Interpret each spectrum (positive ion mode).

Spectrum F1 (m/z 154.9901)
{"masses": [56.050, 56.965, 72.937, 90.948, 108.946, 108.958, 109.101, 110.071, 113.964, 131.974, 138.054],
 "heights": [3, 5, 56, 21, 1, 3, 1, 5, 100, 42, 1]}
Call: Reads as inorganic or metal-containing ion. RT = 69 s

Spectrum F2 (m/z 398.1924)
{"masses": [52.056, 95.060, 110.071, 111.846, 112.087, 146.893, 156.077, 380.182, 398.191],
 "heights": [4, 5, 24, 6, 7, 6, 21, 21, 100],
 "ion": ["", "C5H7N2+", "C5H8N3+", "", "C5H10N3+", "", "C6H10N3O2+", "C18H26N3O6+ loss of H2O", "precursor"]}
Call: Likely formula C18H27N3O7 ([M+H]+, ion C18H28N3O7+). A better scan would help confirm this. RT = 118 s

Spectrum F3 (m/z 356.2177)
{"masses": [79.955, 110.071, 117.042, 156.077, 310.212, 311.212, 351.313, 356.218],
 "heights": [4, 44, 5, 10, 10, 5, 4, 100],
 "ion": ["", "C5H8N3+", "", "C6H10N3O2+", "C16H28N3O3+ loss of CH2O2", "", "", "precursor"]}
Call: Best ion formula, uncertain: C17H30N3O5+. A better scan would help confirm this. RT = 116 s

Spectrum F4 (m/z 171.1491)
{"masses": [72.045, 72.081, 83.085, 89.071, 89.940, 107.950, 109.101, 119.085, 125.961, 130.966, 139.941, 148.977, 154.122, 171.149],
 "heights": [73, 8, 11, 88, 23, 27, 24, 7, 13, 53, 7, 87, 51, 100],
 "ion": ["C3H6NO+ loss of C6H13N", "C4H10N+ loss of C5H9NO", "C6H11+ loss of C3H8N2O", "C3H9N2O+ loss of C6H10", "", "", "C8H13+ loss of CH6N2O", "", "", "", "", "", "C9H16NO+ loss of NH3", "precursor"]}
Call: Tentatively 3-Cyclohexyl-1,1-dimethylurea, CN(C)C(=O)NC1CCCCC1 (C9H18N2O, [M+H]+). RT = 68 s.
Candidates for C9H18N2O [M+H]+, with the chance of each: 3-Cyclohexyl-1,1-dimethylurea, CN(C)C(=O)NC1CCCCC1: 58%; something else: 42%

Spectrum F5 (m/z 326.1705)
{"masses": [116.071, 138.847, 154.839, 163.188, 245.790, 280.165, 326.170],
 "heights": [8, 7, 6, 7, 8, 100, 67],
 "ion": ["C5H10NO2+", "", "", "", "", "C14H22N3O3+ loss of CH2O2", "precursor"]}
Call: Best ion formula, uncertain: C15H24N3O5+. RT = 110 s

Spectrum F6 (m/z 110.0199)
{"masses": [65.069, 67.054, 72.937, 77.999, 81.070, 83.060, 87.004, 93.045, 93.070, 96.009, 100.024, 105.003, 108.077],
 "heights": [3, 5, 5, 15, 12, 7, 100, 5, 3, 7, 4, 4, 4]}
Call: Probably not a sample metabolite as such: magnesium adduct ion, MgC2H4N3O+. A better scan would help confirm this. RT = 71 s

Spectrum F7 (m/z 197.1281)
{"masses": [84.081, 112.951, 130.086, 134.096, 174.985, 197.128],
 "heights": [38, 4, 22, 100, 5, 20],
 "ion": ["C5H10N+", "", "C6H12NO2+ (*CCCCC(N)C(=O)O)", "C9H12N+ loss of CH5NO2", "", "precursor"]}
Call: Likely alpha-Amino-1H-pyrrole-1-hexanoic acid, NC(CCCCn1cccc1)C(=O)O (C10H16N2O2, [M+H]+). Likely class: Carboxylic acids and derivatives. RT = 113 s.
Candidates for C10H16N2O2 [M+H]+, with the chance of each: alpha-Amino-1H-pyrrole-1-hexanoic acid, NC(CCCCn1cccc1)C(=O)O: 72%; something else: 28%

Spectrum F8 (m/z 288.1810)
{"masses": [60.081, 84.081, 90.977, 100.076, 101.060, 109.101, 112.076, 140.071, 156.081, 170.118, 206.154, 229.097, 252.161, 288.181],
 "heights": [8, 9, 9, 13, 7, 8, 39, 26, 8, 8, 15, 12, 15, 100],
 "ion": ["C3H10N+", "C5H10N+", "", "C5H10NO+", "C5H9O2+", "C8H13+", "C6H10NO+", "C7H10NO2+", "C11H10N+", "C9H16NO2+", "C13H20NO+ loss of CH6O4", "", "", "precursor"]}
Call: Best ion formula, uncertain: C14H26NO5+. A better scan would help confirm this. RT = 121 s

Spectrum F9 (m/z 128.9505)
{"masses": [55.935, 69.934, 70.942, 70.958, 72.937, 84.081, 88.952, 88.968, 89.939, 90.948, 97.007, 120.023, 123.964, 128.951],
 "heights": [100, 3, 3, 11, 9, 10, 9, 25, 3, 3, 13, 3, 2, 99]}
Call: Reads as inorganic or metal-containing ion. RT = 106 s

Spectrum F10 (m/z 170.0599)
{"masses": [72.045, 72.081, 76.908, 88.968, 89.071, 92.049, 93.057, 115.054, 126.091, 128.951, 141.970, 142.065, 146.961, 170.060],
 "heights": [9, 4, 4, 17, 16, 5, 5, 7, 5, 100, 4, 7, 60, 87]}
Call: Composition C11H8NO+; not identified further. Some main peaks are unassigned, so the spectrum may be mixed. RT = 54 s

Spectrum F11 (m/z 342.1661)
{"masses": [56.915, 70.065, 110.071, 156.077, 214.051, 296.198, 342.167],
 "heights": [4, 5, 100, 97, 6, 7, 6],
 "ion": ["", "C4H8N+", "C5H8N3+", "C6H10N3O2+", "", "", "precursor"]}
Call: Best ion formula, uncertain: C15H24N3O6+. A better scan would help confirm this. RT = 65 s

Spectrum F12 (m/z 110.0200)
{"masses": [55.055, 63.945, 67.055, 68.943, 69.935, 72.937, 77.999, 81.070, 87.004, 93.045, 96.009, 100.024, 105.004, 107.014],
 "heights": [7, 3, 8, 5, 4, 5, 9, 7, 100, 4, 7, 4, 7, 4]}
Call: Probably not a sample metabolite as such: magnesium adduct ion, MgC2H4N3O+. A better scan would help confirm this. RT = 102 s

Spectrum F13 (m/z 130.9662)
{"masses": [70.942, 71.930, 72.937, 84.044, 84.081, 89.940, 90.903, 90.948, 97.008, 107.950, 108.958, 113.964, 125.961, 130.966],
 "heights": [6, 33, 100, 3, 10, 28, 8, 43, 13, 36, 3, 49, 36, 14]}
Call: Reads as inorganic or metal-containing ion. RT = 105 s

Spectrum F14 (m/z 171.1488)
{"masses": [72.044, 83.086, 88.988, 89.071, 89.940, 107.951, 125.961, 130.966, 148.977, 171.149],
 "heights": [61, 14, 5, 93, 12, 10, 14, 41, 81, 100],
 "ion": ["C3H6NO+ loss of C6H13N", "C6H11+ loss of C3H8N2O", "", "C3H9N2O+ loss of C6H10", "", "", "", "", "", "precursor"]}
Call: Tentatively 3-Cyclohexyl-1,1-dimethylurea, CN(C)C(=O)NC1CCCCC1 (C9H18N2O, [M+H]+). RT = 98 s.
Candidates for C9H18N2O [M+H]+, with the chance of each: 3-Cyclohexyl-1,1-dimethylurea, CN(C)C(=O)NC1CCCCC1: 60%; something else: 40%

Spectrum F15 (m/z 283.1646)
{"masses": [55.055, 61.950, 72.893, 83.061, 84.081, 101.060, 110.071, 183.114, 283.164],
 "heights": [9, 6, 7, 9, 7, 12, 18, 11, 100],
 "ion": ["C4H7+", "", "", "C4H7N2+", "C5H10N+", "C5H9O2+", "", "C9H15N2O2+", "precursor"]}
Call: Best ion formula, uncertain: C14H23N2O4+. A better scan would help confirm this. RT = 52 s

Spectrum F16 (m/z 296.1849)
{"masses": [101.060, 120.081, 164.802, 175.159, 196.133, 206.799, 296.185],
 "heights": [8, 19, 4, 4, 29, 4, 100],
 "ion": ["C5H9O2+", "C8H10N+", "", "", "C11H18NO2+", "", "precursor"]}
Call: Likely formula C16H25NO4 ([M+H]+, ion C16H26NO4+). RT = 83 s

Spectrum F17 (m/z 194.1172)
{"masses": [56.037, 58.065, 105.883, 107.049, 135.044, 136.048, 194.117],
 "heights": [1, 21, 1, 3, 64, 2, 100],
 "ion": ["", "C3H8N+", "", "C7H7O+ loss of C4H9NO", "C8H7O2+ loss of C3H9N", "", "precursor"]}
Call: Likely formula C11H16NO2 ([M]+, ion C11H16NO2+). RT = 96 s.
Candidates for C11H16NO2 [M]+, with the chance of each: (4-carboxyphenyl)methyl-trimethylazanium, C[N+](C)(C)Cc1ccc(C(=O)O)cc1: 50%; (3-carboxyphenyl)methyl-trimethylazanium, C[N+](C)(C)Cc1cccc(C(=O)O)c1: 6%; something else: 44%

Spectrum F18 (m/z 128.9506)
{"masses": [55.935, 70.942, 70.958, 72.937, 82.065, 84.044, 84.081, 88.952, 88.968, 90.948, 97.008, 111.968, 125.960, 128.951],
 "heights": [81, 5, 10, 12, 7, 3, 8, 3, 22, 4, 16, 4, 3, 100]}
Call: Reads as inorganic or metal-containing ion. RT = 74 s

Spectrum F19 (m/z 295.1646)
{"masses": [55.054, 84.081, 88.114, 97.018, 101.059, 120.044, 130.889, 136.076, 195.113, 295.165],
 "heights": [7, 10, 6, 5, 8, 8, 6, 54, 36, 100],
 "ion": ["C4H7+", "C5H10N+", "", "", "C5H9O2+", "C7H6NO+", "", "C8H10NO+", "C10H15N2O2+", "precursor"]}
Call: Likely formula C15H22N2O4 ([M+H]+, ion C15H23N2O4+). RT = 116 s.
Candidates for C15H22N2O4 [M+H]+, with the chance of each: 2-(6-aminohexanoylamino)-3-(4-hydroxyphenyl)propanoic acid, NCCCCCC(=O)NC(Cc1ccc(O)cc1)C(=O)O: 13%; something else: 87%

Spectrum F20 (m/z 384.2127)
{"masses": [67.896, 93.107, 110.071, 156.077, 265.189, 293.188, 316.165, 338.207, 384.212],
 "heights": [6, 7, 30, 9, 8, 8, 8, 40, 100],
 "ion": ["", "", "C5H8N3+", "C6H10N3O2+", "", "", "C17H22N3O3+ loss of CH8O3", "C17H28N3O4+ loss of CH2O2", "precursor"]}
Call: Likely formula C18H29N3O6 ([M+H]+, ion C18H30N3O6+). A better scan would help confirm this. RT = 125 s

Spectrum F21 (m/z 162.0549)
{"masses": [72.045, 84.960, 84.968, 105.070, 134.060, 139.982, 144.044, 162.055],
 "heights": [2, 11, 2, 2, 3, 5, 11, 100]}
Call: Best ion formula, uncertain: C9H8NO2+. RT = 63 s

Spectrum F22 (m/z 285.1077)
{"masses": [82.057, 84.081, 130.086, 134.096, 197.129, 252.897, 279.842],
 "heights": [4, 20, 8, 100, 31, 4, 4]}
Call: Formula candidates: C12H17N2O6+, score 0.85. Top candidate: [M+H]+ of C12H16N2O6. If C12H17N2O6+: fragment formulas: 197.129 C10H17N2O2+, 134.096 C9H12N+, 130.086 C6H12NO2+, 84.081 C5H10N+. RT = 112 s

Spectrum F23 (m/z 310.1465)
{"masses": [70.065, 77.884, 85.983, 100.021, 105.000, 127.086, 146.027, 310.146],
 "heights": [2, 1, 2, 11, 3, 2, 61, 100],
 "ion": ["", "", "", "C4H6NS+", "C3H5O2S+", "", "C5H8NO2S+", "precursor"]}
Call: Best ion formula, uncertain: C16H24NO3S+. A better scan would help confirm this. RT = 116 s.
Candidates for C16H23NO3S [M+H]+, with the chance of each: CCC(C)(C)c1ccc(OCC2NC(C(=O)O)CS2)cc1: 25%; Cc1ccc(C(C)(C)C)c(OCC2NC(C(=O)O)CS2)c1: 4%; something else: 71%

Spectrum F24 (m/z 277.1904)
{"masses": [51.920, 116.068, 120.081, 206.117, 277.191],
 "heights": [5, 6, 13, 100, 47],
 "ion": ["", "", "C8H10N+", "C12H16NO2+ loss of C4H9N", "precursor"]}
Call: Best ion formula, uncertain: C16H25N2O2+. RT = 61 s.
Candidates for C16H24N2O2 [M+H]+, with the chance of each: 2-(4-methoxyphenyl)-N-(3-pyrrolidin-1-ylpropyl)acetamide, COc1ccc(CC(=O)NCCCN2CCCC2)cc1: 12%; something else: 88%

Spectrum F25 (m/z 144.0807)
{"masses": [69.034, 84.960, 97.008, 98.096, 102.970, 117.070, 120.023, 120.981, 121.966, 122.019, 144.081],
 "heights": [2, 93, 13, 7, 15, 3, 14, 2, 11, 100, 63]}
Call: Best ion formula, uncertain: C10H10N+. This spectrum alone may not be enough to confirm it. Some main peaks are unassigned, so the spectrum may be mixed. RT = 52 s

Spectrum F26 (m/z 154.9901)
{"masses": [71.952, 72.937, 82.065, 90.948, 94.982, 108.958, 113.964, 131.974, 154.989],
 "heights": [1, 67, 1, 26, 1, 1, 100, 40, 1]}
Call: Reads as inorganic or metal-containing ion. RT = 112 s

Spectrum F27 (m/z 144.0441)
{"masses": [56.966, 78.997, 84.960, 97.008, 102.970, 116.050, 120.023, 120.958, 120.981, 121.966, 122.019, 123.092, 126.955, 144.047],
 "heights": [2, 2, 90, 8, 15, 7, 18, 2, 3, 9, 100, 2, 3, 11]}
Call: Best ion formula, uncertain: C9H6NO+. A better scan would help confirm this. Some main peaks are unassigned, so the spectrum may be mixed. RT = 91 s

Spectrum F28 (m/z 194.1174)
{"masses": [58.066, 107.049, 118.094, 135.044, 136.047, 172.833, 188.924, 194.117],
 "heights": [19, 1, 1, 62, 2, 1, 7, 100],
 "ion": ["C3H8N+", "", "", "C8H7O2+ loss of C3H9N", "", "", "", "precursor"]}
Call: [M]+ of C11H16NO2; a weak lead is (4-carboxyphenyl)methyl-trimethylazanium, C[N+](C)(C)Cc1ccc(C(=O)O)cc1 or something close to it. RT = 66 s.
Candidates for C11H16NO2 [M]+, with the chance of each: (4-carboxyphenyl)methyl-trimethylazanium, C[N+](C)(C)Cc1ccc(C(=O)O)cc1: 50%; (3-carboxyphenyl)methyl-trimethylazanium, C[N+](C)(C)Cc1cccc(C(=O)O)c1: 6%; something else: 44%

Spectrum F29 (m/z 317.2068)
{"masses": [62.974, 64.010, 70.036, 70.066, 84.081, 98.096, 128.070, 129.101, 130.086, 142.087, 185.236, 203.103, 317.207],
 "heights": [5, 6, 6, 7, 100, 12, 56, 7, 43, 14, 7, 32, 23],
 "ion": ["", "", "", "C4H8N+", "C5H10N+", "C6H12N+", "C6H10NO2+", "", "C6H12NO2+", "C7H12NO2+", "", "C8H15N2O4+", "precursor"]}
Call: Likely formula C15H28N2O5 ([M+H]+, ion C15H29N2O5+). Likely class: Carboxylic acids and derivatives. RT = 66 s

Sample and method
Source: Mus musculus
MS platform: Q Exactive
Study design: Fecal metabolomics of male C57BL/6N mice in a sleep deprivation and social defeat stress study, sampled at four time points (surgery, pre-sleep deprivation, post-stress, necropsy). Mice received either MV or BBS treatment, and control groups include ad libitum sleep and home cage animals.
Run details: treatment: BBS (control); extract: methanol-water (1:1); strain: C57BL/6N; time: necropsy; latitude and longitude as deposited: 42.06 N, 87.67 W; material: stool; sleep: ad libitum; method: C18 reverse phase, positive mode, Q Exactive
Study: ONR Primary - Stool
